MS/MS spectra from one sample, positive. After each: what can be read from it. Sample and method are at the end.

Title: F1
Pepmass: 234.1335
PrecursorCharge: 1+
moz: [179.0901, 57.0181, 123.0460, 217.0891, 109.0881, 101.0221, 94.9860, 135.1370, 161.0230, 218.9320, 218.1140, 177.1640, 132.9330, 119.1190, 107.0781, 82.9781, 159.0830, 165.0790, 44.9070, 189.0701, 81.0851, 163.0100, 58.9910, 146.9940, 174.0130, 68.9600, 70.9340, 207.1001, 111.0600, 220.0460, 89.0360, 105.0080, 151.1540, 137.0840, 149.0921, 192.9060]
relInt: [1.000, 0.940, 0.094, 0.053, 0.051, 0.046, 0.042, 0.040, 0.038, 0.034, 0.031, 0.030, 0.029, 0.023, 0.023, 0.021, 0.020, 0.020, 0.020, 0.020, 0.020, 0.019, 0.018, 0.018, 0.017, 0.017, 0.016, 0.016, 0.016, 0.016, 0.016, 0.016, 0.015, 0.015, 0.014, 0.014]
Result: Best ion formula, uncertain: C10H20NO5+. (p = 0.85). RT = 56.6 min.
Annotated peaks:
  101.0221 = C4H5O3+
  179.0901 = C7H15O5+ (C3H5N lost)

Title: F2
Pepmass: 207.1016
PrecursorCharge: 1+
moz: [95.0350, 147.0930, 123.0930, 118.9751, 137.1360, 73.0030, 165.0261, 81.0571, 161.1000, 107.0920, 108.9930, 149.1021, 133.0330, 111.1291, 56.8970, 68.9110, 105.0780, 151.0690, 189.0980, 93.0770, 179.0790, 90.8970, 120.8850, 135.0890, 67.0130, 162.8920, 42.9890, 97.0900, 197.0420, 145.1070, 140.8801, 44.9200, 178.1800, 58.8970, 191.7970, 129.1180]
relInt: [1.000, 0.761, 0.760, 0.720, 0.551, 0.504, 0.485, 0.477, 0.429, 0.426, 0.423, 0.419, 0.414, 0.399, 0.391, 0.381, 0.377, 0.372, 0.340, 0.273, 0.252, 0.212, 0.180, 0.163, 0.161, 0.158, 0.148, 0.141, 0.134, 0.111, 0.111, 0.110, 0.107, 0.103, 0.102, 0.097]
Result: Best ion formula, uncertain: C12H15O3+. This ion alone may not settle the call. Some main peaks are unassigned, so the spectrum may be mixed. RT = 56.6 min

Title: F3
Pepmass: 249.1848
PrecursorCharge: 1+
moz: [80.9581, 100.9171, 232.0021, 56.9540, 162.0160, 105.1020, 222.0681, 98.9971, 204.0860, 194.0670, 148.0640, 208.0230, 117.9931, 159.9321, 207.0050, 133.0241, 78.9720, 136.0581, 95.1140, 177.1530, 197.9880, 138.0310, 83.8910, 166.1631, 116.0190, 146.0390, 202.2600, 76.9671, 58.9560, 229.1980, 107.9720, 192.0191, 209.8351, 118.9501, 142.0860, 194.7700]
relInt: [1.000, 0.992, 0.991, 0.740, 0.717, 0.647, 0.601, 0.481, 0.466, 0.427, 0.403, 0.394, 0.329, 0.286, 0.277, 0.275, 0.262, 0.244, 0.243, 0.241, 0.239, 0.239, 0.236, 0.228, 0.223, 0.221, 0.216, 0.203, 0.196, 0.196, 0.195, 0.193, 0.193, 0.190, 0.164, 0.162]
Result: Best ion formula, uncertain: C16H25O2+. Some main peaks are unassigned, so the spectrum may be mixed. RT = 56.6 min

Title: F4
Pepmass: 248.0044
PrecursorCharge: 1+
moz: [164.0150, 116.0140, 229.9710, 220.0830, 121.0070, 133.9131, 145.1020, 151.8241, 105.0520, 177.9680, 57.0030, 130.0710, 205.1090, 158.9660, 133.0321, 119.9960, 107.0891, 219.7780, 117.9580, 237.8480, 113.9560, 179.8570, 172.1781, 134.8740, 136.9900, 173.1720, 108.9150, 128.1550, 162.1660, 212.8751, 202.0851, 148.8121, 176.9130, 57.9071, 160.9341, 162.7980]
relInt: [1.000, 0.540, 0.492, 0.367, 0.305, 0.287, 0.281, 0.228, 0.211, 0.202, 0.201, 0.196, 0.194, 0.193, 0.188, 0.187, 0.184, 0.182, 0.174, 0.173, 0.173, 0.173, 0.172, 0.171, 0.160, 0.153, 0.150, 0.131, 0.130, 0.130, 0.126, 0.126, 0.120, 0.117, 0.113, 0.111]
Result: Unassigned. RT = 56.6 min

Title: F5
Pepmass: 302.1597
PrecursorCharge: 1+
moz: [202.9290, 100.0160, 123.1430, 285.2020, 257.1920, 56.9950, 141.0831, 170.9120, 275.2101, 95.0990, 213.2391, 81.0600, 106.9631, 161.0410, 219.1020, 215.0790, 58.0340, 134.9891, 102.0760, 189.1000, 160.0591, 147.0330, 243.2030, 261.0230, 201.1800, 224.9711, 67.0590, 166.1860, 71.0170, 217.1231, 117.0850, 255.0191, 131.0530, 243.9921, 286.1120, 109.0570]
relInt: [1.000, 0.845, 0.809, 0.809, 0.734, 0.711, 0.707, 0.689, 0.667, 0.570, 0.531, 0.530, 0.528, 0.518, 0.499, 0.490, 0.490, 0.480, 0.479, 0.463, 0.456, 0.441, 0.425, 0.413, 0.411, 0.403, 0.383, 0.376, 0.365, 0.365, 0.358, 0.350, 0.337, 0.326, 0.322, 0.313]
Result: Composition C14H24NO6+; not identified further. This scan alone may not settle the call. Some main peaks are unassigned, so the spectrum may be mixed. RT = 56.6 min

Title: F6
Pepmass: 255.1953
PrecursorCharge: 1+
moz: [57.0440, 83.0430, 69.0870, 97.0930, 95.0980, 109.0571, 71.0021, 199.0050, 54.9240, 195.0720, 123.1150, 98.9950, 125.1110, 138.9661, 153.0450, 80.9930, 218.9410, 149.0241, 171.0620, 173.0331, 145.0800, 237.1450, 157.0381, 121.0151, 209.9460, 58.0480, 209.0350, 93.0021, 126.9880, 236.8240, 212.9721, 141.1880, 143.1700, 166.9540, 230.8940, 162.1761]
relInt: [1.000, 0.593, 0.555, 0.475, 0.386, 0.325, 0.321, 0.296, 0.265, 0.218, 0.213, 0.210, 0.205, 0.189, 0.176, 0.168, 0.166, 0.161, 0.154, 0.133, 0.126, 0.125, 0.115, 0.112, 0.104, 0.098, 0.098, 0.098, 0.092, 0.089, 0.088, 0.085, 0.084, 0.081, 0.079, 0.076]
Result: Unassigned. RT = 56.6 min

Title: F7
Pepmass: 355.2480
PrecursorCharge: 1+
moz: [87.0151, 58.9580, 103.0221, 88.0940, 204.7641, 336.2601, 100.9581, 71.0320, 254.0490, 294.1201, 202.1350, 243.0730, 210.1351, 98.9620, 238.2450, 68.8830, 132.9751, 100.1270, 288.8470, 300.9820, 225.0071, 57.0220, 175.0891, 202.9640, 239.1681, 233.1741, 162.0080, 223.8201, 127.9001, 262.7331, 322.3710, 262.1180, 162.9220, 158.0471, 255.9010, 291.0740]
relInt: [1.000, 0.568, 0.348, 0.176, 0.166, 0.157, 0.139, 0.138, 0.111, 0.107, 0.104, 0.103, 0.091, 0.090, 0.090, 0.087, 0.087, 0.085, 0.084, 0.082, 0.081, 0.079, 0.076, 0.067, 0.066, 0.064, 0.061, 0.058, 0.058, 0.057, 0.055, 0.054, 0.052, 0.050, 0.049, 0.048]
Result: Reads as siloxane background ion. This scan alone may not settle the call. (p = 0.93). RT = 56.6 min

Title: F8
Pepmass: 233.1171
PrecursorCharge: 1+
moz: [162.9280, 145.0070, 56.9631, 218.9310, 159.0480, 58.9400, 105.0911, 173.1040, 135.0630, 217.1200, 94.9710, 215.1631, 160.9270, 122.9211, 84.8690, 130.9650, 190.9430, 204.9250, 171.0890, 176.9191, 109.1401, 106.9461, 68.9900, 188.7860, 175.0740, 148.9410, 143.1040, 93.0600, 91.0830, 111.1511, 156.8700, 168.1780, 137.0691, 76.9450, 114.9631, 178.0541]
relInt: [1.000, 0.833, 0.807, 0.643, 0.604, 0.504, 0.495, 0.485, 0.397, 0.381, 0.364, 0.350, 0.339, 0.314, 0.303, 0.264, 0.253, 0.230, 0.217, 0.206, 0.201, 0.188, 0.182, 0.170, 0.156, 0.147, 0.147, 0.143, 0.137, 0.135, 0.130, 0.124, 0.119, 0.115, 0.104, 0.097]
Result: Best ion formula, uncertain: C14H17O3+. This ion alone may not settle the call. Some main peaks are unassigned, so the spectrum may be mixed. RT = 56.6 min

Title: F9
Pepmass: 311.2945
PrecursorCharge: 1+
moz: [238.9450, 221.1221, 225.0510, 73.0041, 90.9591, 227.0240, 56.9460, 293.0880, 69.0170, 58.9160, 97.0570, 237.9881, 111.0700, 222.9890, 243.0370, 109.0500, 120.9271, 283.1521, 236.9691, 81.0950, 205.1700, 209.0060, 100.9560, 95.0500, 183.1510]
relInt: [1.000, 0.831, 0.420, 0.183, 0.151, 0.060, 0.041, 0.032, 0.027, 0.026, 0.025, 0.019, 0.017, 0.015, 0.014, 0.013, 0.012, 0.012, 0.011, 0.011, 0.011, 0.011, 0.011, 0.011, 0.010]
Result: Best ion formula, uncertain: C20H39O2+. Some main peaks are unassigned, so the spectrum may be mixed. RT = 56.6 min

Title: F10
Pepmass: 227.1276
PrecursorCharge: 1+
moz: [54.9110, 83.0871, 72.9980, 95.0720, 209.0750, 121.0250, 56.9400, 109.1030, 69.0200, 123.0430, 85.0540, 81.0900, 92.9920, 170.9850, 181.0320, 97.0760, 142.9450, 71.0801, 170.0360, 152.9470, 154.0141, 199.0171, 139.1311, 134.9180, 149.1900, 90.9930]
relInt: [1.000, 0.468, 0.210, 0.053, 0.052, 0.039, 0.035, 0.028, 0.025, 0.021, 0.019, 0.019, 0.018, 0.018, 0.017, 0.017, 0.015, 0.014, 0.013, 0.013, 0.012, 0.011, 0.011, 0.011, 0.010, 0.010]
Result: Composition C12H19O4+; not identified further. This scan alone may not settle the call. Some main peaks are unassigned, so the spectrum may be mixed. RT = 56.6 min

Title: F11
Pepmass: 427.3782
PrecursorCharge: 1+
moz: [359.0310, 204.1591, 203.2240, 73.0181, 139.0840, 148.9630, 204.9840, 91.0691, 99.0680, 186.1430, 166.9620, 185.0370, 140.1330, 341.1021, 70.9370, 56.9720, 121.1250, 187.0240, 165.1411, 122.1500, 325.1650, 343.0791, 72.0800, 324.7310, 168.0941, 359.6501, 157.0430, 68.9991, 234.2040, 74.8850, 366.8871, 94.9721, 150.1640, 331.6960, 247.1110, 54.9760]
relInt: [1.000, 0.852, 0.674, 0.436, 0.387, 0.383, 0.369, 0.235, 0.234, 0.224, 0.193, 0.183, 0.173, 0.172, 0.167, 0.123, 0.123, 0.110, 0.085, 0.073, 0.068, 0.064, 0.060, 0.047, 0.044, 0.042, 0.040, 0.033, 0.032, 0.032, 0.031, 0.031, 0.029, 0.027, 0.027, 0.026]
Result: Composition C26H51O4+; not identified further. This scan alone may not settle the call. Some main peaks are unassigned, so the spectrum may be mixed. RT = 56.6 min

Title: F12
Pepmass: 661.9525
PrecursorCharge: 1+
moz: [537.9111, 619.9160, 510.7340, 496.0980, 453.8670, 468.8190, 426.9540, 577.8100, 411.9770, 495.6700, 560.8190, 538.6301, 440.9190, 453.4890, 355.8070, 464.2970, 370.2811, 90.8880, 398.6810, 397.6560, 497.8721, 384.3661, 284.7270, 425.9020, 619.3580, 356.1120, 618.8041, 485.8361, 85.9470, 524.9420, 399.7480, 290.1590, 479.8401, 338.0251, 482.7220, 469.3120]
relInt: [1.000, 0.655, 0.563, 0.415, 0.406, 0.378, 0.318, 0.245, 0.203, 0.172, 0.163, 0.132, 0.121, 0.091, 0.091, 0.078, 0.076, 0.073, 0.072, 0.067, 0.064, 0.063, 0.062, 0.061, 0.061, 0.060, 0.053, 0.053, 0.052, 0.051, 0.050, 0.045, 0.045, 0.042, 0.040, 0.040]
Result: Reads as inorganic or metal-containing ion. (p = 0.65). RT = 56.6 min

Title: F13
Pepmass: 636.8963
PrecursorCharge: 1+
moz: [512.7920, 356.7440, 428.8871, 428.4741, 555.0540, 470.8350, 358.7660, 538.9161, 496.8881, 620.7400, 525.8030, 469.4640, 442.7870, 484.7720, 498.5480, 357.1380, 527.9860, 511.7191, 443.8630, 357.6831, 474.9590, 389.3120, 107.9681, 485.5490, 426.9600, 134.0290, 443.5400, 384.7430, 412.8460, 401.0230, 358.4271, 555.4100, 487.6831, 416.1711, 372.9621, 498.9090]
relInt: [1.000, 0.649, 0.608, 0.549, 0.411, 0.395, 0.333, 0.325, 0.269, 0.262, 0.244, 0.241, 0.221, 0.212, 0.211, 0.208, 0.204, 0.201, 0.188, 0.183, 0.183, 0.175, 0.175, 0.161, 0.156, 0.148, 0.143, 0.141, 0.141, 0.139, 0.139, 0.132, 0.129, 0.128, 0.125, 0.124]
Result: Reads as inorganic or metal-containing ion. (p = 0.65). RT = 56.7 min

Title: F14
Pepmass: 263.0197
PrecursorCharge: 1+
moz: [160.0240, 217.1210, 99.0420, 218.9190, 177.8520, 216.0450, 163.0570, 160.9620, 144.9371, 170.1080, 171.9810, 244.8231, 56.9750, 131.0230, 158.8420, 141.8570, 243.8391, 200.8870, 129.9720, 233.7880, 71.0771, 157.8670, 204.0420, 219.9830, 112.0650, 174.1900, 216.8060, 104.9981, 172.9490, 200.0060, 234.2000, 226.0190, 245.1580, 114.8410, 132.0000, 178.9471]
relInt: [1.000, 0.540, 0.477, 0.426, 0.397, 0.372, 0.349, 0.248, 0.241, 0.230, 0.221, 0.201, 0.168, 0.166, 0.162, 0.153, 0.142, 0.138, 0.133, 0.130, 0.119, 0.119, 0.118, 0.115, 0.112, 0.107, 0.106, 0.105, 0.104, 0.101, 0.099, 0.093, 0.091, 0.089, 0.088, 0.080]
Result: No confident match or formula. RT = 56.7 min

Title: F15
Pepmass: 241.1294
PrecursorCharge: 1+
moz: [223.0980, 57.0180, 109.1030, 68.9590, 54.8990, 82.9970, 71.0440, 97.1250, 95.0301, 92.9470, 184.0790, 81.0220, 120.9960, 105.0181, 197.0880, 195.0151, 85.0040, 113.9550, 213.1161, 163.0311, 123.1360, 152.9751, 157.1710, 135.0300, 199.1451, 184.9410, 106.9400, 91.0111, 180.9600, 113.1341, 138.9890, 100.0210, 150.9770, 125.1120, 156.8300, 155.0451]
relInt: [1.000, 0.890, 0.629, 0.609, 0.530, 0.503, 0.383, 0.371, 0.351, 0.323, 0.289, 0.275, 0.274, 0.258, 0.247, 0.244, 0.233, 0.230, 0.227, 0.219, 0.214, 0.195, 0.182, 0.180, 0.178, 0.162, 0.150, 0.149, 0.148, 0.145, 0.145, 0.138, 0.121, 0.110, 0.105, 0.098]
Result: No annotation. RT = 56.7 min

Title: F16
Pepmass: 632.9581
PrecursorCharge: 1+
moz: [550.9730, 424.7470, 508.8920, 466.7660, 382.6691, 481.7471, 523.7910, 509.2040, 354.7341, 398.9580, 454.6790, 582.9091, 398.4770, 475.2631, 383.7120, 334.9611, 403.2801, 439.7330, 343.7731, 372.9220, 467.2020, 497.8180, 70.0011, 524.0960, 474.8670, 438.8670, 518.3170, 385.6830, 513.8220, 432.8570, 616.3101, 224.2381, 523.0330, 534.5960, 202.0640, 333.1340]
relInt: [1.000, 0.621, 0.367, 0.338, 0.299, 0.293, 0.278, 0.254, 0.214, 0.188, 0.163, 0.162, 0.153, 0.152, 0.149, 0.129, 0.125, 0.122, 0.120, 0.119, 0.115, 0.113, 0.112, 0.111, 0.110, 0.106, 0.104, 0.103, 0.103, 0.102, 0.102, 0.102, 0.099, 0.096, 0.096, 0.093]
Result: Reads as inorganic or metal-containing ion. (p = 0.65). RT = 56.7 min

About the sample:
Source: Homo sapiens
MS platform: Orbitrap Eclipse
Method: MS/MS in quadrupole linear ion trap
Material: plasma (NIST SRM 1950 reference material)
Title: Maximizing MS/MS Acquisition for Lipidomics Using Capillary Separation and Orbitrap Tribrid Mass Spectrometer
